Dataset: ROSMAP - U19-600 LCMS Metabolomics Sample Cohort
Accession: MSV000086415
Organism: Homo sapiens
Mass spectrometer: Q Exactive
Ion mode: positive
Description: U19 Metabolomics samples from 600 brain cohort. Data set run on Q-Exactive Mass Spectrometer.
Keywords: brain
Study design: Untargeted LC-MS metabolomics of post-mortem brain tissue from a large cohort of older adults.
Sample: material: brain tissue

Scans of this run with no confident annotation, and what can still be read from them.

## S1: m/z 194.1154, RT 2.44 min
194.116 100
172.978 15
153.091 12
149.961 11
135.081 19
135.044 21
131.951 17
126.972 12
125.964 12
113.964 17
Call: Reads as inorganic or metal-containing ion. A better scan would help confirm this.

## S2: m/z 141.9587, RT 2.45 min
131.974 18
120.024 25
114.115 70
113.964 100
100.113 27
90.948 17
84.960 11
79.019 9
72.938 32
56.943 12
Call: Reads as inorganic or metal-containing ion.

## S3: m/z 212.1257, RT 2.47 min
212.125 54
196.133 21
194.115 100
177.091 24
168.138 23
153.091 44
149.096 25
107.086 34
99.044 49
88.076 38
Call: Mass differences fit H2O to 194.115. Low-mass fragments fit 88.076 C4H10NO+. Tentative formulas, best first: C9H19NNaO3+ 0.27.

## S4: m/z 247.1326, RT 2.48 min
247.132 28 precursor
211.133 27
211.112 20 C15H15O+ (2 H2O lost)
199.112 44 C14H15O+ (CH4O2 lost)
159.081 19 C11H11O+ (C4H8O2 lost)
124.087 100
123.081 29 C8H11O+ (C7H8O2 lost)
95.050 27 C6H7O+ (C9H12O2 lost)
83.086 45 C6H11+ (C9H8O3 lost)
72.045 22
Call: The ion is C15H19O3+.

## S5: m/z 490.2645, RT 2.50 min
265.143 33 C15H21O4+
205.047 15
181.086 100 C10H13O3+
91.888 10
89.060 8 C4H9O2+
87.045 29 C4H7O2+
86.097 13
72.081 8
70.066 10
57.034 11 C3H5O+
Call: Likely formula C23H36O10 ([M+NH4]+, ion C23H40NO10+). A better scan would help confirm this.

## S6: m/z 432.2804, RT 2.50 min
177.112 13 C8H17O4+
145.050 33 C6H9O4+
133.086 62 C6H13O3+
133.050 9 C5H9O4+
127.039 22 C6H7O3+
115.039 9 C5H7O3+
97.029 21 C5H5O2+
89.060 100 C4H9O2+
85.029 45 C4H5O2+
73.029 10 C3H5O2+
Call: Tentatively Nonaethylene glycol, OCCOCCOCCOCCOCCOCCOCCOCCOCCO (C18H38O10, [M+NH4]+).
Chance of each structure for C18H38O10 [M+NH4]+: Nonaethylene glycol, OCCOCCOCCOCCOCCOCCOCCOCCOCCO (68%); other (32%)

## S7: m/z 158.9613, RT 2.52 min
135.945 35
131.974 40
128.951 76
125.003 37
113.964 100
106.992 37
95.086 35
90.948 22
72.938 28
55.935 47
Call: Reads as inorganic or metal-containing ion.

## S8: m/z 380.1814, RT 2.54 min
215.102 16 C9H15N2O4+ (C9H11NO2 lost)
188.111 8
187.108 100 C8H15N2O3+ (C10H11NO3 lost)
166.086 17 C9H12NO2+
142.086 10 C7H12NO2+
127.087 10 C6H11N2O+
120.081 17 C8H10N+
91.888 9
72.081 17 C4H10N+
70.066 6 C4H8N+
Call: Tentatively Asp-Val-Phe, CC(C)C(NC(=O)C(N)CC(=O)O)C(=O)NC(Cc1ccccc1)C(=O)O or a related isomer (C18H25N3O6, [M+H]+).
Chance of each structure for C18H25N3O6 [M+H]+: Asp-Val-Phe, CC(C)C(NC(=O)C(N)CC(=O)O)C(=O)NC(Cc1ccccc1)C(=O)O (67%); other (33%)

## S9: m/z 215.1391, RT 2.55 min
173.137 4
172.133 39 C9H18NO2+ (HNCO lost)
155.126 12
154.123 100 C9H16NO+ (CH3NO2 lost)
137.096 22 C9H13O+ (CH6N2O2 lost)
119.086 5 C9H11+ (CH8N2O3 lost)
109.101 25 C8H13+ (C2H6N2O3 lost)
69.071 7 C5H9+ (C5H10N2O3 lost)
67.055 8 C5H7+ (C5H12N2O3 lost)
56.050 14 C3H6N+ (C7H13NO3 lost)
Call: Likely Dethiobiotin, CC1NC(=O)NC1CCCCCC(=O)O (C10H18N2O3, [M+H]+).
Chance of each structure for C10H18N2O3 [M+H]+: Dethiobiotin, CC1NC(=O)NC1CCCCCC(=O)O (78%); other (22%)

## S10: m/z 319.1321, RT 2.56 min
319.132 52 precursor
257.174 27
239.164 44
221.154 26
216.123 20 C10H18NO4+ (C3H5NOS lost)
198.094 39 C10H16NOS+ (C3H7NO4 lost)
155.053 24 C8H11OS+ (C5H12N2O4 lost)
125.096 57 C8H13O+ (C5H10N2O4S lost)
111.081 100 C7H11O+
95.086 24 C7H11+
Call: Ion formula probably C13H23N2O5S+.
Chance of each structure for C13H22N2O5S [M+H]+: O=C(O)CCCCCCC1NC(C(=O)NCC(=O)O)CS1 (in silico) (12%); other (88%)

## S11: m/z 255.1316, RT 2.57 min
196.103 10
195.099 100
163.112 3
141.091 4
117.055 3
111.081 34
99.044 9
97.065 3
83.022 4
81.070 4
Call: Low-mass fragments fit 111.081 C7H11O+, 99.044 C5H7O2+.

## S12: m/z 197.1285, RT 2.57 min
158.003 70
154.123 55 C9H16NO+ (HNCO lost)
153.139 21 C9H17N2+ (CO2 lost)
140.047 23
137.096 100 C9H13O+ (CH4N2O lost)
125.003 67
121.101 24 C9H13+ (CH4N2O2 lost)
109.101 37 C8H13+ (C2H4N2O2 lost)
106.992 62
67.055 30 C5H7+ (C5H10N2O2 lost)
Call: Ion formula probably C10H17N2O2+.

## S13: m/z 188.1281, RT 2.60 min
170.118 100 C9H16NO2+ (H2O lost)
153.091 21 C9H13O2+ (H2O + NH3 lost)
152.107 19 C9H14NO+ (2 H2O lost)
142.123 22 C8H16NO+ (CH2O2 lost)
135.080 27 C9H11O+ (2 H2O + NH3 lost)
125.096 43 C8H13O+ (CH5NO2 lost)
124.112 18 C8H14N+ (CH2O2 + H2O lost)
107.086 43 C8H11+ (CH7NO3 lost)
97.102 32 C7H13+ (C2H5NO3 lost)
83.086 15 C6H11+ (C3H7NO3 lost)
Call: Tentatively 9-amino-9-oxononanoic acid, NC(=O)CCCCCCCC(=O)O (C9H17NO3, [M+H]+).
Chance of each structure for C9H17NO3 [M+H]+: 9-amino-9-oxononanoic acid, NC(=O)CCCCCCCC(=O)O (52%); 8-amino-7-oxononanoic acid, CC(N)C(=O)CCCCCC(=O)O (7%); 8-amino-2-methyl-8-oxooctanoic acid, CC(CCCCCC(N)=O)C(=O)O (5%); other (36%)

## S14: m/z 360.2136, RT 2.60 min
229.118 12 C10H17N2O4+ (C6H13NO2 lost)
202.127 12
201.123 100 C9H17N2O3+ (C7H13NO3 lost)
183.113 7 C9H15N2O2+ (C7H15NO4 lost)
163.076 6 C10H11O2+ (C6H19N3O4 lost)
156.102 6 C8H14NO2+
141.102 9 C7H13N2O+
132.102 7 C6H14NO2+
86.097 43 C5H12N+
74.097 9 C4H12N+
Call: Tentatively Asp-Leu-Ile, CCC(C)C(NC(=O)C(CC(C)C)NC(=O)C(N)CC(=O)O)C(=O)O or a related isomer (C16H29N3O6, [M+H]+).
Chance of each structure for C16H29N3O6 [M+H]+: Asp-Ile-Ile, CCC(C)C(NC(=O)C(NC(=O)C(N)CC(=O)O)C(C)CC)C(=O)O (11%); Asp-Leu-Ile, CCC(C)C(NC(=O)C(CC(C)C)NC(=O)C(N)CC(=O)O)C(=O)O (8%); Asp-Leu-Leu, CC(C)CC(NC(=O)C(CC(C)C)NC(=O)C(N)CC(=O)O)C(=O)O (7%); Asp-Ile-Leu, CCC(C)C(NC(=O)C(N)CC(=O)O)C(=O)NC(CC(C)C)C(=O)O (7%); other (67%)

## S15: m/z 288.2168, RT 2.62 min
217.122 33
209.154 35 C13H21O2+ (C2H9NO2 lost)
207.138 81 C13H19O2+ (C2H11NO2 lost)
167.107 29
127.112 33 C8H15O+ (C7H15NO3 lost)
127.075 47 C7H11O2+ (C8H19NO2 lost)
125.096 26 C8H13O+ (C7H17NO3 lost)
121.065 29 C8H9O+ (C7H21NO3 lost)
109.101 27 C8H13+ (C7H17NO4 lost)
99.044 100 C5H7O2+ (C10H23NO2 lost)
Call: Likely formula C15H26O4 ([M+NH4]+, ion C15H30NO4+).

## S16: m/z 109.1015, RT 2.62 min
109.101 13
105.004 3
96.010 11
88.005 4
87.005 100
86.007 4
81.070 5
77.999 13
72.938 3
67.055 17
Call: The ion is C8H13+. A better scan would help confirm this. Much of the strong signal is not assigned to this ion.

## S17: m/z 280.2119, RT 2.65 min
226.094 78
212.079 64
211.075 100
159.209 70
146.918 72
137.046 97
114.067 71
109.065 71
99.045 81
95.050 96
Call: Ion formula probably C13H30NO5+. Another ion of the same compound would help confirm this.

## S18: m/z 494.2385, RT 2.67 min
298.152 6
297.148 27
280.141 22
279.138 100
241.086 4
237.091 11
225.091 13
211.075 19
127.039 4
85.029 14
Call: Likely formula C25H32O9 ([M+NH4]+, ion C25H36NO9+).

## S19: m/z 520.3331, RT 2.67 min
183.150 8
177.112 10 C8H17O4+
133.086 61 C6H13O3+
120.081 8
98.061 9
89.060 100 C4H9O2+
87.045 8 C4H7O2+
86.097 17
72.082 14
70.066 20
Call: Ion formula probably C22H50NO12+. Likely class: Organooxygen compounds.

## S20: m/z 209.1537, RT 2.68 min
209.154 28 precursor
153.091 35 C9H13O2+ (C4H8 lost)
151.112 79 C10H15O+ (C3H6O lost)
133.101 56 C10H13+ (C3H8O2 lost)
125.096 29 C8H13O+ (C5H8O lost)
123.081 100 C8H11O+ (C5H10O lost)
99.081 58 C6H11O+ (C7H10O lost)
99.044 48 C5H7O2+ (C8H14 lost)
93.070 58 C7H9+ (C6H12O2 lost)
71.050 29 C4H7O+ (C9H14O lost)
Call: The ion is C13H21O2+. A better scan would help confirm this.

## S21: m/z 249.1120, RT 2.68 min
249.112 73 precursor
213.127 22
191.104 100
187.076 15 C12H11O2+ (C2H6O2 lost)
159.080 13 C11H11O+ (C3H6O3 lost)
149.096 15 C10H13O+ (C4H4O3 lost)
131.086 23 C10H11+ (C4H6O4 lost)
95.086 27 C7H11+ (C7H6O4 lost)
81.070 15 C6H9+ (C8H8O4 lost)
59.050 13 C3H7O+ (C11H10O3 lost)
Call: Ion formula probably C14H17O4+.
Chance of each structure for C14H16O4 [M+H]+: CC1=C2CC34CCOC3C(=O)C(C)(O4)C2CC1=O (6%); Creolophin D, C=C1C(O)C2OC23CC2C4OC4(C)C(=O)C2C13C (5%); other (89%)

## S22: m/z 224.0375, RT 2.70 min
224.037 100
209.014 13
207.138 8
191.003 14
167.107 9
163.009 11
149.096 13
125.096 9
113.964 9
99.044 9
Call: The ion is C10H10NO3S+. A better scan would help confirm this.

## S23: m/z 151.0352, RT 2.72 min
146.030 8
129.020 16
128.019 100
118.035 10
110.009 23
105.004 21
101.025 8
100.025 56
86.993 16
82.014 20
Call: Probably not a sample metabolite as such: magnesium adduct ion, MgC5H7N2O2+.

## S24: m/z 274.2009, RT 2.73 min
274.201 17 precursor
173.117 23 C9H17O3+ (C5H11NO lost)
155.107 24 C9H15O2+ (C5H13NO2 lost)
143.107 16 C8H15O2+ (C6H13NO2 lost)
125.096 37 C8H13O+ (C6H15NO3 lost)
120.081 100
110.071 19
109.101 29 C8H13+ (C6H15NO4 lost)
107.086 13 C8H11+ (C6H17NO4 lost)
99.044 35 C5H7O2+ (C9H21NO2 lost)
Call: Ion formula probably C14H28NO4+.

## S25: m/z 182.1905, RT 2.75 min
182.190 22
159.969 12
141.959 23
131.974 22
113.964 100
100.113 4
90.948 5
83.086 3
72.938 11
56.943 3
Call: The ion is C12H24N+. Much of the strong signal is not assigned to this ion.

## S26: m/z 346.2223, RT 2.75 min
283.154 22
265.143 100 C15H21O4+ (C2H11NO2 lost)
209.117 40
151.112 75 C10H15O+ (C7H17NO5 lost)
133.101 21 C10H13+
123.117 26 C9H15+
121.101 30 C9H13+
101.060 23 C5H9O2+
99.045 27 C5H7O2+
93.070 22 C7H9+
Call: Likely formula C17H28O6 ([M+NH4]+, ion C17H32NO6+).

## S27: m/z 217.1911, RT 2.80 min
173.117 57
157.122 55 C9H17O2+ (C2H8N2 lost)
155.107 64
142.123 78 C8H16NO+ (C3H9NO lost)
139.112 95 C9H15O+ (C2H10N2O lost)
113.096 47 C7H13O+ (C4H12N2O lost)
109.102 62 C8H13+ (C3H12N2O2 lost)
95.086 100 C7H11+ (C4H14N2O2 lost)
85.040 79 C3H5N2O+ (C8H20O lost)
61.040 55
Call: Ion formula probably C11H25N2O2+. Another ion of the same compound would help confirm this.

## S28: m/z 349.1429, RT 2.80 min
331.132 100 C14H23N2O5S+ (H2O lost)
313.121 42
228.105 28 C11H18NO2S+ (C3H7NO4 lost)
203.074 35 C9H15O3S+ (C5H10N2O3 lost)
179.049 55 C5H11N2O3S+ (C9H14O3 lost)
162.022 65 C5H8NO3S+ (C9H17NO3 lost)
135.081 37 C9H11O+
107.086 32 C8H11+
99.081 29 C6H11O+
76.022 63 C2H6NS+
Call: Likely formula C14H24N2O6S ([M+H]+, ion C14H25N2O6S+). Likely class: Carboxylic acids and derivatives.
Chance of each structure for C14H24N2O6S [M+H]+: CCCCCC(=O)C(CC(=O)O)SCC(N)C(=O)NCC(=O)O (in silico) (10%); other (90%)

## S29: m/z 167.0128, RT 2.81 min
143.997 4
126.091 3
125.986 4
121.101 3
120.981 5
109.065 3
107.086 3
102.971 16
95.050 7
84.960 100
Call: Reads as inorganic or metal-containing ion.

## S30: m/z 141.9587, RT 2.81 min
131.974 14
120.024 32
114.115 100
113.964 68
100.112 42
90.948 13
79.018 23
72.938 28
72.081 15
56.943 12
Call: Probably not a sample metabolite as such: iron adduct ion, FeC3H4NO2+.

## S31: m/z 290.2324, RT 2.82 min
228.167 17
227.164 100 C13H23O3+ (C2H9NO lost)
209.153 47 C13H21O2+ (C2H11NO2 lost)
203.074 12
191.143 13 C13H19O+ (C2H13NO3 lost)
171.102 11
151.112 19 C10H15O+ (C5H17NO3 lost)
127.112 56 C8H15O+ (C7H17NO3 lost)
122.027 33
109.102 60 C8H13+ (C7H19NO4 lost)
Call: Likely formula C15H28O4 ([M+NH4]+, ion C15H32NO4+).

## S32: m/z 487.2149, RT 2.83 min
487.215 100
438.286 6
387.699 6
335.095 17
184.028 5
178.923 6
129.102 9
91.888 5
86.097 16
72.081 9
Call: Low-mass fragments fit 129.102 C6H13N2O+, 86.097 C5H12N+, 72.081 C4H10N+.

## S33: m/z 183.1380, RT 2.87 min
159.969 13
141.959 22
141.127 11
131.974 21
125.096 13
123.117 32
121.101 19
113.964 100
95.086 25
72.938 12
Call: Likely formula C11H18O2 ([M+H]+, ion C11H19O2+). Much of the strong signal is not assigned to this ion.

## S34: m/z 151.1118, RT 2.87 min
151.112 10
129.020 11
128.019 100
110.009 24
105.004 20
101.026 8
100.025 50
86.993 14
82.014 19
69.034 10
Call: The ion is C10H15O+. Much of the strong signal is not assigned to this ion.
